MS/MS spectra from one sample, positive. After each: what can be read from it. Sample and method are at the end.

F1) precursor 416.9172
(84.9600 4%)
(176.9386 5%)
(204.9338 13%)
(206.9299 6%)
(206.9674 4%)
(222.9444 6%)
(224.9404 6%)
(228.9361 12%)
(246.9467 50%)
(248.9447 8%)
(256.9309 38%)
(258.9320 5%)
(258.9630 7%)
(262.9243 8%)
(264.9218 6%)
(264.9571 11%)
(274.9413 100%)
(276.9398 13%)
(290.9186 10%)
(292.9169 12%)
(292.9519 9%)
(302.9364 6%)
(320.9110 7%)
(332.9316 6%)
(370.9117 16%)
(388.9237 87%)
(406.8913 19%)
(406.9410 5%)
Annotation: Likely inorganic or metal-containing ion. Elutes at 51 s.

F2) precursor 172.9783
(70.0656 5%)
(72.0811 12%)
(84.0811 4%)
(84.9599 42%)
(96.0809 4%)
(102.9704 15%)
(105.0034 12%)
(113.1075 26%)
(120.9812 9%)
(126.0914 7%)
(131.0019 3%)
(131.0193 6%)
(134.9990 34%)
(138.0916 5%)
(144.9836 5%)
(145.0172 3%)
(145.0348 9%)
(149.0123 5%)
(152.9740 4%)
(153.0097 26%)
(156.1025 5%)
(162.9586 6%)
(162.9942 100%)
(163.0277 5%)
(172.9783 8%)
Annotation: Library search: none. No formula scored well. Elutes at 52 s.

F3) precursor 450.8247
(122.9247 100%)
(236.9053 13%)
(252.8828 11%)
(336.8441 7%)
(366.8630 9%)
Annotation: Likely inorganic or metal-containing ion. Elutes at 56 s.

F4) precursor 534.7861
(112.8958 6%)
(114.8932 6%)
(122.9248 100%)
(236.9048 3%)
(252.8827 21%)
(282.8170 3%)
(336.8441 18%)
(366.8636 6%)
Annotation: Likely inorganic or metal-containing ion. Elutes at 57 s.

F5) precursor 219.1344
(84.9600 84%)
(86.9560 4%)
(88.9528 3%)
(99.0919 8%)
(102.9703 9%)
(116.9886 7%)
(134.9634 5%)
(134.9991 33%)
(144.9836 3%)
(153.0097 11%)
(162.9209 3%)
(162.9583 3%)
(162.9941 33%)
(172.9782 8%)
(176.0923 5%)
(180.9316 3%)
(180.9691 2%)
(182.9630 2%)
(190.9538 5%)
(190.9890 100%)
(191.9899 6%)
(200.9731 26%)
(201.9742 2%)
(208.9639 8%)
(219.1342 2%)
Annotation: The ion is C9H19N2O4+. Another ion of the same compound would help confirm this. Elutes at 52 s.

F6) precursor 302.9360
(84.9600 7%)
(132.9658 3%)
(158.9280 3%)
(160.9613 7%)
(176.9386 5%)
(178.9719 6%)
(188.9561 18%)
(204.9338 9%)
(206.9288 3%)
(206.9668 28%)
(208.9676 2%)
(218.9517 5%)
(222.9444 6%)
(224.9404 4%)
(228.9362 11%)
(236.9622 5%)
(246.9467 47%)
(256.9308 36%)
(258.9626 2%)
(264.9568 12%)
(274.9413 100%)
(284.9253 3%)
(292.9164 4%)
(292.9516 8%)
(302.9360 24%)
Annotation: Likely inorganic or metal-containing ion. Elutes at 52 s.

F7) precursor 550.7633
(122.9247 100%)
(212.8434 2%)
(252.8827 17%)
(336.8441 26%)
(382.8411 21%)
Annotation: Likely inorganic or metal-containing ion. Elutes at 57 s.

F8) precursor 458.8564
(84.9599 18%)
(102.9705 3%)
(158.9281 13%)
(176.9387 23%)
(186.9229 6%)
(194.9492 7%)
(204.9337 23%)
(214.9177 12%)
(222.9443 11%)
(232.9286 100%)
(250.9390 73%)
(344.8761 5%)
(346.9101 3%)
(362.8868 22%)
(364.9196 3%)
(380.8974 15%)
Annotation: Likely inorganic or metal-containing ion. Elutes at 53 s.

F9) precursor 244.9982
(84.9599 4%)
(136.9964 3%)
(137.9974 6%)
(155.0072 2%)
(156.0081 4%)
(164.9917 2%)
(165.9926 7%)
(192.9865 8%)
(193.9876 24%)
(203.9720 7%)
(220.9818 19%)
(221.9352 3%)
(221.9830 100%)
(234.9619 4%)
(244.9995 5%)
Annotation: Likely inorganic or metal-containing ion. Elutes at 54 s.

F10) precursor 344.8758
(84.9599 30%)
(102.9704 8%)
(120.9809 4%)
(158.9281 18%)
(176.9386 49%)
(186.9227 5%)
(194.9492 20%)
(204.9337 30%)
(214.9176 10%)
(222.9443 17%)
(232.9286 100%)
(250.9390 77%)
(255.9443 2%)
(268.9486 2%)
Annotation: Likely inorganic or metal-containing ion. Elutes at 55 s.

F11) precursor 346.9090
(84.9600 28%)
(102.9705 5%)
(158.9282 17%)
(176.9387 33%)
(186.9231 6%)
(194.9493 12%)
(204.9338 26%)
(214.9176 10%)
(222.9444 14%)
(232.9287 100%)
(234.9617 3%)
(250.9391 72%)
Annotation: Likely inorganic or metal-containing ion. Elutes at 51 s.

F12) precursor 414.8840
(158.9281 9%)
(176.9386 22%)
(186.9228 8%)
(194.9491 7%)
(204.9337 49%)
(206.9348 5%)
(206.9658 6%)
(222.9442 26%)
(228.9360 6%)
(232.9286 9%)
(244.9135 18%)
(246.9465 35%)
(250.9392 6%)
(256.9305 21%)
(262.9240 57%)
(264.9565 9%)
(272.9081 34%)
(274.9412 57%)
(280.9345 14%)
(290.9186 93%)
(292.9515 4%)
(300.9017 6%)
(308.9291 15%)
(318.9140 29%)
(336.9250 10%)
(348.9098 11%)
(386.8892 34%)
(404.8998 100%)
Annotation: Likely inorganic or metal-containing ion. Elutes at 54 s.

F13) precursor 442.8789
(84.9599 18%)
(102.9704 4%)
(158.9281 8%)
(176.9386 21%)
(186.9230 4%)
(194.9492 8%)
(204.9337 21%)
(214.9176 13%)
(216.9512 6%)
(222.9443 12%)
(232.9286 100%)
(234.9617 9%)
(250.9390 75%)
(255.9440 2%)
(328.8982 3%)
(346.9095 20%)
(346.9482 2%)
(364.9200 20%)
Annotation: Likely inorganic or metal-containing ion. Elutes at 54 s.

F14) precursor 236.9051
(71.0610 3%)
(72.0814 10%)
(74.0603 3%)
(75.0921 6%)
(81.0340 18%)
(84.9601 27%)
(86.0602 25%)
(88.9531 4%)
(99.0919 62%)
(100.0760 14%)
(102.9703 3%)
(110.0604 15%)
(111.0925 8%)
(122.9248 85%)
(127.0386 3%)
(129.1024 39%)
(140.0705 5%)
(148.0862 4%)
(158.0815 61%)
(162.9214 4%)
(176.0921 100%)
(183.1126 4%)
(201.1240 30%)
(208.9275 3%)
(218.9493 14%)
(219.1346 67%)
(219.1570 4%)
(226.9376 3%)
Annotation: Likely inorganic or metal-containing ion. A better scan would help confirm this. Elutes at 56 s.

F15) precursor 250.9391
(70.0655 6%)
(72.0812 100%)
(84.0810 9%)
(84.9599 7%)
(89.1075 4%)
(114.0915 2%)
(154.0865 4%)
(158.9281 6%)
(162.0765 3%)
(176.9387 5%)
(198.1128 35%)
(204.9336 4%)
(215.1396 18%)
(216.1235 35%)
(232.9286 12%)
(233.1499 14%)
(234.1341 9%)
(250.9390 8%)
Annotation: Likely inorganic or metal-containing ion. A better scan would help confirm this. Elutes at 52 s.

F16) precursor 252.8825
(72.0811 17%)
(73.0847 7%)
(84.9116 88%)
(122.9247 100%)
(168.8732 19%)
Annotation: Likely inorganic or metal-containing ion. Elutes at 57 s.

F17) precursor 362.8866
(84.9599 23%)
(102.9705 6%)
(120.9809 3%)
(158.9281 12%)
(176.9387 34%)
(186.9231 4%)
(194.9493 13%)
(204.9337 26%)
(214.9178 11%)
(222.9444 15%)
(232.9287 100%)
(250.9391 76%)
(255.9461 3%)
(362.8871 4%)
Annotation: Likely inorganic or metal-containing ion. Elutes at 55 s.

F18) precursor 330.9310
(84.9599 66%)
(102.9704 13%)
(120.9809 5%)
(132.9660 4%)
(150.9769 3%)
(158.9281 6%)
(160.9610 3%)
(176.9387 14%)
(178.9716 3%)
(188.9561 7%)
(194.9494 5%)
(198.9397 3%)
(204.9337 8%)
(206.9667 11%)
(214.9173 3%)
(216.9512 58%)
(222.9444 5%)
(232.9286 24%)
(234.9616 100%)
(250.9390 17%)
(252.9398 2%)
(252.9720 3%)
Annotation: Likely inorganic or metal-containing ion. Elutes at 53 s.

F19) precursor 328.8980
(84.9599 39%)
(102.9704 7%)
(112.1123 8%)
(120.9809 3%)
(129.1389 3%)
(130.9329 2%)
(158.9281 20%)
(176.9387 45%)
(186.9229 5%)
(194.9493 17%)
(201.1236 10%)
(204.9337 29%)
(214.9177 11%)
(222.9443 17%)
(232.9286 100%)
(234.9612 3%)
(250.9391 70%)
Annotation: Likely inorganic or metal-containing ion. Elutes at 55 s.

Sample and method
Study organism: Solanum lycopersicum
Mass spectrometer: Q Exactive
Study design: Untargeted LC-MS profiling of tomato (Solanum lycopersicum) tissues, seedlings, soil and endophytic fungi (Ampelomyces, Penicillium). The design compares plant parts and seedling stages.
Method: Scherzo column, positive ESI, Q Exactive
Material: soil
Extract: methanol-water (1:1)
Study: Tomato Endophyte Positive Mode
Accession: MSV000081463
